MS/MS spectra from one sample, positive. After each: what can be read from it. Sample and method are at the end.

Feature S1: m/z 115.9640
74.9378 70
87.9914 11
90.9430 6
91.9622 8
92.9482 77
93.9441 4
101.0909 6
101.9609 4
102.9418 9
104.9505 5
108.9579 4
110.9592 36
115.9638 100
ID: Reads as inorganic or metal-containing ion. It comes off at 617 s.

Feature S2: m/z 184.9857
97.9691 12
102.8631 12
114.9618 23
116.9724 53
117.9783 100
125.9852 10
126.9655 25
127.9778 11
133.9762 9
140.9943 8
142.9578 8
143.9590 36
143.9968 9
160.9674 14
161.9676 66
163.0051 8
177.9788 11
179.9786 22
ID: Reads as inorganic or metal-containing ion. It comes off at 618 s.

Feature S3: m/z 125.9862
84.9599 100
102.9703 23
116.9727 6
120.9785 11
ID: Likely calcium adduct ion: CaC3H4NO2+. It comes off at 619 s.

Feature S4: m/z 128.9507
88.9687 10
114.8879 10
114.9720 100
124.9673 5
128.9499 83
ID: Likely iron adduct ion: FeC2H3NO2+. It comes off at 624 s.

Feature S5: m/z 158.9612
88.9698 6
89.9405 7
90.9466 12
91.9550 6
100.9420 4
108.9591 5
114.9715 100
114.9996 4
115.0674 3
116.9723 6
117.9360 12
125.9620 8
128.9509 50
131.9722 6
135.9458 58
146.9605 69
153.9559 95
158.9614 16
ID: Reads as inorganic or metal-containing ion. It comes off at 620 s.

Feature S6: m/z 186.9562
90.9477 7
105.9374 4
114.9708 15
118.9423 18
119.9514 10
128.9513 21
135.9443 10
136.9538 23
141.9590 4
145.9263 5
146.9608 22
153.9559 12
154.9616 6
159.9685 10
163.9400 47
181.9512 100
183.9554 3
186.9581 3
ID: Reads as inorganic or metal-containing ion. It comes off at 621 s.

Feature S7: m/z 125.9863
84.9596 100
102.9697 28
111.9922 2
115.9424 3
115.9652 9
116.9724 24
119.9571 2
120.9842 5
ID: Reads as inorganic or metal-containing ion. It comes off at 617 s.

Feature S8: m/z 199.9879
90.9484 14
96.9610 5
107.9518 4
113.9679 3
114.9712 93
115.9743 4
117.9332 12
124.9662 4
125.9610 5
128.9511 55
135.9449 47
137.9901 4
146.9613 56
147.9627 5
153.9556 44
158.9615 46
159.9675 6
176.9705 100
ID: Reads as inorganic or metal-containing ion. It comes off at 622 s.

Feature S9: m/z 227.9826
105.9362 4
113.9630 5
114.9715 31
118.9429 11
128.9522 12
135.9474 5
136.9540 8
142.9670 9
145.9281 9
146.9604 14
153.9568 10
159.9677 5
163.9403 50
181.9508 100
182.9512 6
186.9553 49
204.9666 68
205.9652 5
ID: Reads as inorganic or metal-containing ion. It comes off at 626 s.

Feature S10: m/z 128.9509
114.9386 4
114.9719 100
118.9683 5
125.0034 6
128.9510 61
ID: Best ion formula, uncertain: C2H3Cl2O2+. This scan alone may not settle the call. Some main peaks are unassigned, so the spectrum may be mixed. It comes off at 626 s.

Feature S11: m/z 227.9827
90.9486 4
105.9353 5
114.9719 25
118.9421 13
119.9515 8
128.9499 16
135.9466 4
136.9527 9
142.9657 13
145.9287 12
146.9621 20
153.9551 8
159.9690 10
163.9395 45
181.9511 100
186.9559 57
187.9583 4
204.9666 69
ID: Reads as inorganic or metal-containing ion. It comes off at 625 s.

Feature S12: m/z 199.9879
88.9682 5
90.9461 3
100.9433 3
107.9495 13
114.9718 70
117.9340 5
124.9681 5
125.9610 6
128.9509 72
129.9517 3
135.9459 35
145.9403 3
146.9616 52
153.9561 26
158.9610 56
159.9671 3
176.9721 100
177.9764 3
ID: Reads as inorganic or metal-containing ion. It comes off at 623 s.

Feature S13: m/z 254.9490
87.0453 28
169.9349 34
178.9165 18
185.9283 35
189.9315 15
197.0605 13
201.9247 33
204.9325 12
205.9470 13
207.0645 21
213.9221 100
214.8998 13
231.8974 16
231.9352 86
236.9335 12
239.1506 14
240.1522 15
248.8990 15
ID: Reads as inorganic or metal-containing ion. It comes off at 626 s.

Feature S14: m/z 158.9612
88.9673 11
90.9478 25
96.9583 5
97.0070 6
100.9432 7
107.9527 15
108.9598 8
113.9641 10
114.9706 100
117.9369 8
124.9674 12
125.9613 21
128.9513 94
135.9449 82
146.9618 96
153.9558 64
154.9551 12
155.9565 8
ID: Reads as inorganic or metal-containing ion. It comes off at 620 s.

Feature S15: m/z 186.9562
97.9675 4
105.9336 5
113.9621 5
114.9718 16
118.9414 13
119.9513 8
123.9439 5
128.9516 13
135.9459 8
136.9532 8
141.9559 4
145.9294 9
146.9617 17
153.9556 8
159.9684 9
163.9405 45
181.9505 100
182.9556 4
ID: Reads as inorganic or metal-containing ion. It comes off at 623 s.

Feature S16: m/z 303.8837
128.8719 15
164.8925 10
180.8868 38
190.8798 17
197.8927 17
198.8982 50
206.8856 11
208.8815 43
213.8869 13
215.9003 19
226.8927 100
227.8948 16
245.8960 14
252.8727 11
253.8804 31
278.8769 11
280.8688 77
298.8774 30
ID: Reads as inorganic or metal-containing ion. It comes off at 627 s.

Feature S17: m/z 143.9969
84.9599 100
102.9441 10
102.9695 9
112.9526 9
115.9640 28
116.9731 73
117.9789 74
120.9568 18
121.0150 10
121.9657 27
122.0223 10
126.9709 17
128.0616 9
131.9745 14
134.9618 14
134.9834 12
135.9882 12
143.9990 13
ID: Reads as inorganic or metal-containing ion. It comes off at 617 s.

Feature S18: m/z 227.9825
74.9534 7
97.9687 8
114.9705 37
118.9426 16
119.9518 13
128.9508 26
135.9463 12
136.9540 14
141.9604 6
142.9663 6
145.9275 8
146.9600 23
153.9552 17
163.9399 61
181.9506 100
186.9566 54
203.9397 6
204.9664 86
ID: Reads as inorganic or metal-containing ion. It comes off at 624 s.

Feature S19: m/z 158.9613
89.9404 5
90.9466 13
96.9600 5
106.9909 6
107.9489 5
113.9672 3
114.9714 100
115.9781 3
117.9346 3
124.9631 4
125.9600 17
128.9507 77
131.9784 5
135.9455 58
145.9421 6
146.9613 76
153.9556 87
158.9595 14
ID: Reads as inorganic or metal-containing ion. It comes off at 621 s.

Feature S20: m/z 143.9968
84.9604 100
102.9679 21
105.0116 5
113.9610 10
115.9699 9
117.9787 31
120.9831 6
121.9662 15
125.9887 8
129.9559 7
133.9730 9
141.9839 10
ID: Reads as inorganic or metal-containing ion. It comes off at 619 s.

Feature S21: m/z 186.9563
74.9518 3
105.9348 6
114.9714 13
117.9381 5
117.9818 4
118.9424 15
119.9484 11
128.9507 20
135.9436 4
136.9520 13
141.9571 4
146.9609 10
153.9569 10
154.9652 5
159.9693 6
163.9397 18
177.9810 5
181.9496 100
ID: Reads as inorganic or metal-containing ion. It comes off at 620 s.

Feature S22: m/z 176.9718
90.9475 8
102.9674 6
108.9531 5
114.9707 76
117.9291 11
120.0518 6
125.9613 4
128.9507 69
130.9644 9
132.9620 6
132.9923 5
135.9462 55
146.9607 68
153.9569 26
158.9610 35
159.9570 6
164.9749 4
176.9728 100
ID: Reads as inorganic or metal-containing ion. It comes off at 622 s.

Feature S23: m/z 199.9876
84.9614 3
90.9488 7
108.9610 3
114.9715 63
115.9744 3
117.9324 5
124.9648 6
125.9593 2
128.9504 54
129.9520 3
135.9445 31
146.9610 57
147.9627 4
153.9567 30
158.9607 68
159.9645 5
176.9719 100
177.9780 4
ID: Reads as inorganic or metal-containing ion. It comes off at 622 s.

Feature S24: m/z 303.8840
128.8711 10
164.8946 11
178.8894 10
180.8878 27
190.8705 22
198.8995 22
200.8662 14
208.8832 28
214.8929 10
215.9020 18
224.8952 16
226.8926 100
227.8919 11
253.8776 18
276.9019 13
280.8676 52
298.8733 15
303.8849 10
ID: Reads as inorganic or metal-containing ion. It comes off at 626 s.

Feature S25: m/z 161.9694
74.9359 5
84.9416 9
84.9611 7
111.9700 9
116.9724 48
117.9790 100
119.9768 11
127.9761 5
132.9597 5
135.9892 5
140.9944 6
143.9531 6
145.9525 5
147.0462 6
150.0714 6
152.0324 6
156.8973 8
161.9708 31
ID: Reads as inorganic or metal-containing ion. It comes off at 616 s.

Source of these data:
Organism: Homo sapiens
MS platform: maXis
Extract: 90% ethanol
Material: feces (swab extract)
Data set: AMG 500 09202016
Keywords: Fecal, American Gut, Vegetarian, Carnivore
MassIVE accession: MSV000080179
